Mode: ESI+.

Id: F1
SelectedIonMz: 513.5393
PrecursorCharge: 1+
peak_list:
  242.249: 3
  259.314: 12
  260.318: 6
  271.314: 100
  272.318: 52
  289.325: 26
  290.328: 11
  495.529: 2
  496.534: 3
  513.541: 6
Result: Reads as inorganic or metal-containing ion. This scan alone may not settle the call. Eluted at 20.0 min.

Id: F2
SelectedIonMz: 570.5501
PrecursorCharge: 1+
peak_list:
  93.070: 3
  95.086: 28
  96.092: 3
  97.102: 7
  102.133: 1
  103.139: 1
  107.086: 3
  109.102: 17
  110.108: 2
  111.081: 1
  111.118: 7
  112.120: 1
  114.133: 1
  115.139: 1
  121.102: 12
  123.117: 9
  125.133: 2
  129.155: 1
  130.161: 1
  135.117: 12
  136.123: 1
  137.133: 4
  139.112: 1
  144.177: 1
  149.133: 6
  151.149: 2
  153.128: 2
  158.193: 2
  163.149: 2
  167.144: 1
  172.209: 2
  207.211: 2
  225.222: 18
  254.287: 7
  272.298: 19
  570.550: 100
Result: Fragments with one fitting formula: 163.149 C12H19+, 153.128 C10H17O+, 151.149 C11H19+, 149.133 C11H17+, 137.133 C10H17+, 135.117 C10H15+, 125.133 C9H17+, 123.117 C9H15+, 121.102 C9H13+, 111.118 C8H15+, 109.102 C8H13+, 107.086 C8H11+, 97.102 C7H13+, 95.086 C7H11+, 93.070 C7H9+. Eluted at 20.0 min.

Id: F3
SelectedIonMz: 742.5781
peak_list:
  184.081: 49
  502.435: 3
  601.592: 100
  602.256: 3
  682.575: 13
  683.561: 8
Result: Tentative composition C42H81NO7P+. This scan alone may not settle the call. Eluted at 20.1 min.

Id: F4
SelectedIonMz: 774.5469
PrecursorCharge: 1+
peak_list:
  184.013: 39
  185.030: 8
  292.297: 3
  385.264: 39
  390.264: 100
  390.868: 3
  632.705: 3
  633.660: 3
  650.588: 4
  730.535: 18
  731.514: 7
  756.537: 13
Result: Tentative composition C45H77NO7P+. This scan alone may not settle the call. Eluted at 20.1 min.

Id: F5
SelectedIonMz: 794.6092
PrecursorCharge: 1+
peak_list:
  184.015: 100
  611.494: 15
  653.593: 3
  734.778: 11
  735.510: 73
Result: C46H85NO7P+; most likely C46H84NO7P as [M+H]+. No structure assigned. Class: Glycerophospholipids. This scan alone may not settle the call. Eluted at 20.2 min.

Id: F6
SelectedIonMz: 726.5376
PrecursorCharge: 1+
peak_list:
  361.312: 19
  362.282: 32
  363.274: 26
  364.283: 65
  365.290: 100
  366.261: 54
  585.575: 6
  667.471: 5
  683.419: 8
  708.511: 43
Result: Tentative composition C41H75NO7P+. The selected precursor is its M+2 isotope peak. Eluted at 20.3 min.

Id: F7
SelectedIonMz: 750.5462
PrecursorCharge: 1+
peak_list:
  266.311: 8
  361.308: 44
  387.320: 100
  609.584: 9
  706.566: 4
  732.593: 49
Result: Likely the lipid PE 38:4 (C43H78NO8P, [M+H-H2O]+). Eluted at 20.4 min.

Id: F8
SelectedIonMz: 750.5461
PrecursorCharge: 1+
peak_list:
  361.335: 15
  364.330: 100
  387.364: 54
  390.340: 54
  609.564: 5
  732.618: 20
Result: Tentative composition C43H77NO7P+. Class: Glycerophospholipids. This scan alone may not settle the call. Eluted at 20.5 min.
Fragment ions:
  361.335 C24H43NO+•
  387.364 C27H47O+
  390.340 C25H44NO2+
  609.564 C42H73O2+

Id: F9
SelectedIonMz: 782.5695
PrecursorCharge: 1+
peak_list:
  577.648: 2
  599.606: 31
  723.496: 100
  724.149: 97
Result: Likely the lipid PC O-34:2;O (C42H82NO8P, [M+Na]+). Eluted at 20.7 min.

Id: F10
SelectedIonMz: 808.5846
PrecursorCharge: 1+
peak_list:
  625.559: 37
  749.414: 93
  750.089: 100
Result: Composition C44H84NNaO8P+; not identified further. This scan alone may not settle the call. Some main peaks are unassigned, so the spectrum may be mixed. Eluted at 20.8 min.

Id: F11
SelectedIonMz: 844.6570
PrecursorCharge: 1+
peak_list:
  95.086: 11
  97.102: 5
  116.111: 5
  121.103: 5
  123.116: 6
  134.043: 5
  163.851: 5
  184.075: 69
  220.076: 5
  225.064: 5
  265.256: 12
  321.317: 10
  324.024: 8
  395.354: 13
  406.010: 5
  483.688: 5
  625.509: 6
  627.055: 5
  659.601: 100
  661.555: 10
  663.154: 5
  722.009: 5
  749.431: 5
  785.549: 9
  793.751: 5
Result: Fragments with one fitting formula: 97.102 C7H13+, 95.086 C7H11+. Eluted at 20.9 min.

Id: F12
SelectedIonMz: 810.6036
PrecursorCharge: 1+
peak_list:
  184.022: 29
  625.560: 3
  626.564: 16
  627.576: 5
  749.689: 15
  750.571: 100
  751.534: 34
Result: Tentative composition C46H85NO8P+. This scan alone may not settle the call. Some main peaks are unassigned, so the spectrum may be mixed. Eluted at 21.0 min.

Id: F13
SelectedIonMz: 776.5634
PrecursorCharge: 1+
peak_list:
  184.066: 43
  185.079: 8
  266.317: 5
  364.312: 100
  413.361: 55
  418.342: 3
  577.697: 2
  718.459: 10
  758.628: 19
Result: Likely the lipid PE 40:5 (C45H80NO8P, [M+H-H2O]+). This scan alone may not settle the call. Eluted at 21.0 min.

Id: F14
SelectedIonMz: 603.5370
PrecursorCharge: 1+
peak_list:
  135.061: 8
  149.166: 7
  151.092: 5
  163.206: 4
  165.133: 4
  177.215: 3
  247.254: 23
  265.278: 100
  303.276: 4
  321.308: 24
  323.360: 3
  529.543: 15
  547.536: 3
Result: Composition C39H71O4+; not identified further. This scan alone may not settle the call. Some main peaks are unassigned, so the spectrum may be mixed. Eluted at 21.1 min.

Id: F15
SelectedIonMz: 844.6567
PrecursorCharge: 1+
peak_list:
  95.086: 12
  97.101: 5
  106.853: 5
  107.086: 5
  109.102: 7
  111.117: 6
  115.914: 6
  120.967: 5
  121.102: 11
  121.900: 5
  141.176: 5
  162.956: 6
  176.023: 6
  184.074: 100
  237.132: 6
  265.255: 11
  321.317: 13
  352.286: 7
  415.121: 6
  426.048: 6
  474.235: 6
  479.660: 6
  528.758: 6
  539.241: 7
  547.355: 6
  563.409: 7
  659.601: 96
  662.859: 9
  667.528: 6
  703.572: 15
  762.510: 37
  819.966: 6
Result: Fragments with one fitting formula: 121.102 C9H13+, 111.117 C8H15+, 109.102 C8H13+, 97.101 C7H13+, 95.086 C7H11+. Eluted at 21.1 min.

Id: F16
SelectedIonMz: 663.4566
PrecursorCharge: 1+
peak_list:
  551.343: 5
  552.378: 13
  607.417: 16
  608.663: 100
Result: Composition C42H64O4P+; not identified further. This scan alone may not settle the call. Some main peaks are unassigned, so the spectrum may be mixed. Eluted at 21.4 min.

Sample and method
Source: Homo sapiens
Acquired on: LTQ Orbitrap Velos
This injection: material: cells; strain: HEK293T; time: 48 h; treatment: viral protein NSP6 plasmid
Dataset: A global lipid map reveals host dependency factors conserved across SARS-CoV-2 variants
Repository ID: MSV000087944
